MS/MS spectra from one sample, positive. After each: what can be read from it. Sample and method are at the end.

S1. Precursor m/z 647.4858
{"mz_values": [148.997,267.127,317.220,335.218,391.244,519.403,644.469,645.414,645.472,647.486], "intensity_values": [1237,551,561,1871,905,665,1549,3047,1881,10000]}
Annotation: Best ion formula, uncertain: C37H68NaO7+. A better scan would help confirm this. RT 12.0 min.

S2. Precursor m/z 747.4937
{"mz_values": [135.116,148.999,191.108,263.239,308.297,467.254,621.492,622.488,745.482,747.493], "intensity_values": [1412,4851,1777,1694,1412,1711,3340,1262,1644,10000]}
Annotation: Ion formula C41H73NaO8P+; adduct and structure open. Another ion of the same compound would help confirm this. RT 12.0 min.

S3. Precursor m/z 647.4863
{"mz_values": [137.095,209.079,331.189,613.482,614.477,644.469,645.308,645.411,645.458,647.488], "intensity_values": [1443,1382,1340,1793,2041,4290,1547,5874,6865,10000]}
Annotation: Best ion formula, uncertain: C37H68NaO7+. A better scan would help confirm this. RT 12.0 min.

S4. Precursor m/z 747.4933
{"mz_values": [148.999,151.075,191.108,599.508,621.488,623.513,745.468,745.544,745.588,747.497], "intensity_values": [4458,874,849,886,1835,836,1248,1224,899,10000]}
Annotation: Best ion formula, uncertain: C41H73NaO8P+. A better scan would help confirm this. RT 12.1 min.

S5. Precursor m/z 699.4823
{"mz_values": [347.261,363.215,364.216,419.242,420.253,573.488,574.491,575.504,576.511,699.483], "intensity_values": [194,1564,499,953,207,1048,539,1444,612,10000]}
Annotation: Best ion formula, uncertain: C40H68NaO8+. A better scan would help confirm this. Estimated probability 0.81. RT 12.1 min.
Peaks:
  363.215 C19H32NaO5+
  420.253 C24H36O6+•
  575.504 C37H67O4+
  576.511 C37H68O4+•
  699.483 C40H68NaO8+ (precursor)

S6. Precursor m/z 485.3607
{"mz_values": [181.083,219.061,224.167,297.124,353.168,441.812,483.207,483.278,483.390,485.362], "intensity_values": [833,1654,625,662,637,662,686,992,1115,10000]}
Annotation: Ion formula C29H50NaO4+; adduct and structure open. Another ion of the same compound would help confirm this. RT 12.1 min.

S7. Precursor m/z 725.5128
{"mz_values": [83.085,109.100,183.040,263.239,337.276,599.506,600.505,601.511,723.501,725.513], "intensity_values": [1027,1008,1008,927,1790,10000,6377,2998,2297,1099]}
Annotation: Likely formula C41H73O8P ([M+H]+, ion C41H74O8P+). Likely class: Glycerophospholipids. Estimated probability 0.98. RT 12.1 min.
Peaks:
  109.100 C8H13+
  599.506 C39H67O4+
  725.513 C41H74O8P+ (precursor)
Chance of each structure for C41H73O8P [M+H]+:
  CCCCCC=CCC=CCCCCCCCC(=O)OCC(COP(=O)(O)OCC)OC(=O)CCCCCCCC=CCC=CCCCCC 30%
  CCC=CCC=CCC=CCCCCCC(=O)OC(COC(=O)CCCCCCCCCC=CCCCCCCCC)COP(=O)(O)OCC 10%
  CCCC=CCC=CCCCCCCCC(=O)OCC(COP(=O)(O)OCC)OC(=O)CCCCCCCCCC=CCC=CCCCCC 3%
  CCCCC=CCC=CCCCCCCCC(=O)OCC(COP(=O)(O)OCC)OC(=O)CCCCCCCC=CCC=CCCCCCC 3%
  not listed 54%

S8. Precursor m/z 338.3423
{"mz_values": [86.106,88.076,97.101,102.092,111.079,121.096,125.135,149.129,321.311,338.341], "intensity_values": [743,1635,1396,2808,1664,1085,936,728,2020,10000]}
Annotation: Best ion formula, uncertain: C22H44NO+. RT 12.1 min.

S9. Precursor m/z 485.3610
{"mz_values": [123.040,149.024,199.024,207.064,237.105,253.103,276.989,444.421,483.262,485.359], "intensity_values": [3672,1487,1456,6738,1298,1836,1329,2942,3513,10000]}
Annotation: Best ion formula, uncertain: C29H50NaO4+. Another ion of the same compound would help confirm this. Much of the strong signal is not assigned to this ion. RT 12.1 min.

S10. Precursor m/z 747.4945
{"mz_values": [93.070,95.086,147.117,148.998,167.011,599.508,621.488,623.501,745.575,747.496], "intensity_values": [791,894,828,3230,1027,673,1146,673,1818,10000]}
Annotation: Likely formula C41H73O8P ([M+Na]+, ion C41H73NaO8P+). A better scan would help confirm this. Estimated probability 0.77. RT 12.1 min.
Peaks:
  93.070 C7H9+
  95.086 C7H11+
  147.117 C11H15+
  148.998 C2H7NaO4P+
  623.501 C39H68NaO4+
  747.496 C41H73NaO8P+ (precursor)
Chance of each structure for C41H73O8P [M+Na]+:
  CCCCCC=CCC=CCC=CCC=CCCCC(=O)OC(COC(=O)CCCCCCCCCCCCCCC)COP(=O)(O)OCC 25%
  CCC=CCC=CCC=CCC=CCCC(=O)OC(COC(=O)CCCCCCCCCCCCCCCCCCC)COP(=O)(O)OCC 9%
  CCCC=CCC=CCCCCCCCC(=O)OCC(COP(=O)(O)OCC)OC(=O)CCCCCCCCCC=CCC=CCCCCC 4%
  CCCCC=CCC=CCCCCCCCC(=O)OCC(COP(=O)(O)OCC)OC(=O)CCCCCCCC=CCC=CCCCCCC 3%
  not listed 59%

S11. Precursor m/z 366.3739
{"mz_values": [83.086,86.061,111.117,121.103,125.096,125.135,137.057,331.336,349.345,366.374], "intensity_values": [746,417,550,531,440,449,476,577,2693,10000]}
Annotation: Ion formula C24H48NO+; adduct and structure open. RT 12.1 min.

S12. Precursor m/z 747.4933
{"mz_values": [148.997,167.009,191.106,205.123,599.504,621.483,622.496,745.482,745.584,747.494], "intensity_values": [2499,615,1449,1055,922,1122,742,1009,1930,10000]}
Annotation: Best ion formula, uncertain: C41H73NaO8P+. A better scan would help confirm this. Estimated probability 0.74. RT 12.1 min.
Peaks:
  148.997 C2H7NaO4P+
  167.009 C2H9NaO5P+
  191.106 C12H15O2+
  205.123 C13H17O2+
  747.494 C41H73NaO8P+ (precursor)
Chance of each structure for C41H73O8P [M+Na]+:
  CCCCCC=CCC=CCC=CCC=CCCCC(=O)OC(COC(=O)CCCCCCCCCCCCCCC)COP(=O)(O)OCC 24%
  CCC=CCC=CCC=CCC=CCCC(=O)OC(COC(=O)CCCCCCCCCCCCCCCCCCC)COP(=O)(O)OCC 12%
  not listed 64%

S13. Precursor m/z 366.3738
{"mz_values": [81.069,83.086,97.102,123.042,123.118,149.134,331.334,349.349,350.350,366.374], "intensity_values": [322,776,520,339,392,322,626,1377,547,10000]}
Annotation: Ion formula C24H48NO+; adduct and structure open. A better scan would help confirm this. RT 12.1 min.

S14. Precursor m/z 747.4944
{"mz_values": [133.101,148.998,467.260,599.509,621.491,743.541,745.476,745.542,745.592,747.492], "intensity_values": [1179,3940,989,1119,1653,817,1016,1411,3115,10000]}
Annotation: Best ion formula, uncertain: C41H73NaO8P+. RT 12.1 min.

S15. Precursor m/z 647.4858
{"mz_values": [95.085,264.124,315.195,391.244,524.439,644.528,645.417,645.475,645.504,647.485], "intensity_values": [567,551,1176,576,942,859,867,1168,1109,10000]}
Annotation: Best ion formula, uncertain: C37H68NaO7+. A better scan would help confirm this. RT 12.2 min.

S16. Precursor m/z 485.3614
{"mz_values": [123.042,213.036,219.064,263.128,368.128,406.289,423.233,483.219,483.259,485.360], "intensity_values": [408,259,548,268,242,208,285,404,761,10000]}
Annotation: Best ion formula, uncertain: C29H50NaO4+. Another ion of the same compound would help confirm this. RT 12.2 min.

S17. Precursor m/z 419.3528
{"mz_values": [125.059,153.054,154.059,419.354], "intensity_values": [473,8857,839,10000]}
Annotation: Ion formula C27H47O3+; adduct and structure open. A better scan would help confirm this. Estimated probability 0.91. RT 12.2 min.
Peaks:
  153.054 C8H9O3+
  419.354 C27H47O3+ (precursor)

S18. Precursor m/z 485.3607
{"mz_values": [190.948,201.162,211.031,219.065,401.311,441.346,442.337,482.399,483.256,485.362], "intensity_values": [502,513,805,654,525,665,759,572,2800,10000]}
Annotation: Best ion formula, uncertain: C29H50NaO4+. Another ion of the same compound would help confirm this. RT 12.2 min.

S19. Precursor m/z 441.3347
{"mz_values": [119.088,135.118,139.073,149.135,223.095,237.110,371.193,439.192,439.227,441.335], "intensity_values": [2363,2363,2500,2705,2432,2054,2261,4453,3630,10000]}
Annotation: Best ion formula, uncertain: C27H46NaO3+. Another ion of the same compound would help confirm this. Much of the strong signal is not assigned to this ion. RT 12.3 min.

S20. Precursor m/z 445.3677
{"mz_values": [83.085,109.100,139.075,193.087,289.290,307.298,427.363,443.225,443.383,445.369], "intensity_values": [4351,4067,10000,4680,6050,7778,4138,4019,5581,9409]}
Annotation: Best ion formula, uncertain: C29H49O3+. RT 12.3 min.

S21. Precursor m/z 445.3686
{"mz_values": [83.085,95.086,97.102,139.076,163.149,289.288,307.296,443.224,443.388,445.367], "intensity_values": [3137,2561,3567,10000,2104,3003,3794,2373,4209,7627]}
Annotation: Best ion formula, uncertain: C29H49O3+. RT 12.3 min.

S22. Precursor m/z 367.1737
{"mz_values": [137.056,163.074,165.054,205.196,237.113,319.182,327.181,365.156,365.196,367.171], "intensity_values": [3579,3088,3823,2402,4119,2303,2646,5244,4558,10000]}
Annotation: Best ion formula, uncertain: C17H28NaO7+. This spectrum alone may not be enough to confirm it. RT 12.3 min.

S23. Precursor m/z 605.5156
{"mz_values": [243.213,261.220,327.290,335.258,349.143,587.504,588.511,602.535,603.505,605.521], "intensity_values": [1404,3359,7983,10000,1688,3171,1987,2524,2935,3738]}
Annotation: Best ion formula, uncertain: C38H69O5+. RT 12.3 min.
Peaks:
  327.290 C20H39O3+
  335.258 C21H35O3+
  587.504 C38H67O4+ (H2O lost)
  588.511 C38H68O4+•
  605.521 C38H69O5+ (precursor)

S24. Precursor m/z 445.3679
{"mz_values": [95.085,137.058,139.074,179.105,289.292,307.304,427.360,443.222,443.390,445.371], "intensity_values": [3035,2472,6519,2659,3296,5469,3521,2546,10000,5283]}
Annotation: Best ion formula, uncertain: C29H49O3+. Much of the strong signal is not assigned to this ion. RT 12.3 min.

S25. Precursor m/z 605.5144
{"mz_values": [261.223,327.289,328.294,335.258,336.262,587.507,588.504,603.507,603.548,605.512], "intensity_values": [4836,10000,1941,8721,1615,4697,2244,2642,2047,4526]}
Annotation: Ion formula C38H69O5+; adduct and structure open. A better scan would help confirm this. RT 12.3 min.

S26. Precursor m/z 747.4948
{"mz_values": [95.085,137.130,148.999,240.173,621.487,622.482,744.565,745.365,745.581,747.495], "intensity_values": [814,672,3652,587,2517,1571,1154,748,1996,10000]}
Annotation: Best ion formula, uncertain: C41H73NaO8P+. A better scan would help confirm this. RT 12.4 min.

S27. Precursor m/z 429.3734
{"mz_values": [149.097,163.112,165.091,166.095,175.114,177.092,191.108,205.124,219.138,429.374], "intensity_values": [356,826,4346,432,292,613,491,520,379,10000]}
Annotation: Likely formula C29H48O2 ([M+H]+, ion C29H49O2+). Likely class: Prenol lipids. Estimated probability 0.72. RT 12.4 min.
Peaks:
  163.112 C11H15O+
  165.091 C10H13O2+
  177.092 C11H13O2+
  191.108 C12H15O2+
  219.138 C14H19O2+
  429.374 C29H49O2+ (precursor)
Chance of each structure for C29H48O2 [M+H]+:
  C=C(C)CCCC(C)CCCC(C)CCCC1(C)CCc2c(C)c(O)c(C)c(C)c2O1 30%
  C=C(C)C(CCC(C)CCCC(C)C)CCC1(C)CCc2c(C)c(O)c(C)c(C)c2O1 3%
  not listed 67%

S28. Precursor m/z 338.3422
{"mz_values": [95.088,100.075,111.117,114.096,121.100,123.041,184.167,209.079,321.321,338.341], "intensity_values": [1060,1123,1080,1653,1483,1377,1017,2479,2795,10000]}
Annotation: Best ion formula, uncertain: C22H44NO+. RT 12.4 min.

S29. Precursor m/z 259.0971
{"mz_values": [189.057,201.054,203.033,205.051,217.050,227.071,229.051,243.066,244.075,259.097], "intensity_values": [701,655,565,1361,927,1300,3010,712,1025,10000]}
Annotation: Likely formula C15H14O4 ([M+H]+, ion C15H15O4+). Likely class: Coumarins and derivatives. Estimated probability 0.89. RT 12.4 min.
Peaks:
  201.054 C12H9O3+ (C3H6O lost)
  217.050 C12H9O4+ (C3H6 lost)
  227.071 C14H11O3+ (CH4O lost)
  229.051 C13H9O4+ (C2H6 lost)
  243.066 C14H11O4+ (CH4 lost)
  259.097 C15H15O4+ (precursor)
Chance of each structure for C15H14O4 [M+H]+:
  Xanthoxyletin, COc1c2c(cc3oc(=O)ccc13)OC(C)(C)C=C2 24%
  5-Methoxyseselin, COc1cc2c(c3oc(=O)ccc13)C=CC(C)(C)O2 7%
  not listed 69%

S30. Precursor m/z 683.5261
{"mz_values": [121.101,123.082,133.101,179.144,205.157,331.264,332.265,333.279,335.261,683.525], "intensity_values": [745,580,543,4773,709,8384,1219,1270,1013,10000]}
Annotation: Best ion formula, uncertain: C43H71O6+. A better scan would help confirm this. Estimated probability 0.81. RT 12.4 min.
Peaks:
  121.101 C9H13+
  133.101 C10H13+
  179.144 C12H19O+
  331.264 C22H35O2+
  333.279 C22H37O2+
  683.525 C43H71O6+ (precursor)

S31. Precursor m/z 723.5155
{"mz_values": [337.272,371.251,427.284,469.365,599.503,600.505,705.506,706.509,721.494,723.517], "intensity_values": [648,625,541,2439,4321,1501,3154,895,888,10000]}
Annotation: Neutral losses: H2O to 705.506. RT 12.4 min.

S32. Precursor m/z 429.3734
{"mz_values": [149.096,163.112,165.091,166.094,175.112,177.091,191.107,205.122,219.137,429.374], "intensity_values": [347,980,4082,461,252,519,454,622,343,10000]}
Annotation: Likely formula C29H48O2 ([M+H]+, ion C29H49O2+). Likely class: Prenol lipids. Estimated probability 0.72. RT 12.4 min.
Peaks:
  149.096 C10H13O+
  163.112 C11H15O+
  165.091 C10H13O2+
  175.112 C12H15O+
  177.091 C11H13O2+
  191.107 C12H15O2+
  205.122 C13H17O2+
  429.374 C29H49O2+ (precursor)
Chance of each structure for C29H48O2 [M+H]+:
  C=C(C)CCCC(C)CCCC(C)CCCC1(C)CCc2c(C)c(O)c(C)c(C)c2O1 30%
  C=C(C)C(CCC(C)CCCC(C)C)CCC1(C)CCc2c(C)c(O)c(C)c(C)c2O1 3%
  not listed 67%

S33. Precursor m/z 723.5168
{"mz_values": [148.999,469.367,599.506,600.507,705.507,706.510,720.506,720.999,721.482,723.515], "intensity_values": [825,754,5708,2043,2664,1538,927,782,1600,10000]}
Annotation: Best ion formula, uncertain: C40H71N2O9+. Estimated probability 0.51. RT 12.4 min.
Peaks:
  469.367 C31H49O3+
  599.506 C39H67O4+
  705.507 C40H69N2O8+ (H2O lost)
  723.515 C40H71N2O9+ (precursor)

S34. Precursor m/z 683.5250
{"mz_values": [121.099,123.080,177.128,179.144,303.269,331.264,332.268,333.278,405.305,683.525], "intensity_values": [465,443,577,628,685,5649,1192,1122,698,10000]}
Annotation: Best ion formula, uncertain: C43H71O6+. A better scan would help confirm this. Estimated probability 0.81. RT 12.4 min.
Peaks:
  123.080 C8H11O+
  177.128 C12H17O+
  303.269 C21H35O+
  331.264 C22H35O2+
  333.278 C22H37O2+
  683.525 C43H71O6+ (precursor)

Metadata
Source: Citrus sinensis
MS platform: maXis 4G
Preparation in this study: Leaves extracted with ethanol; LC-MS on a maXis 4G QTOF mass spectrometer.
Material: leaf
Method: maXis 4G LC-MS
Extract: ethanol
Title: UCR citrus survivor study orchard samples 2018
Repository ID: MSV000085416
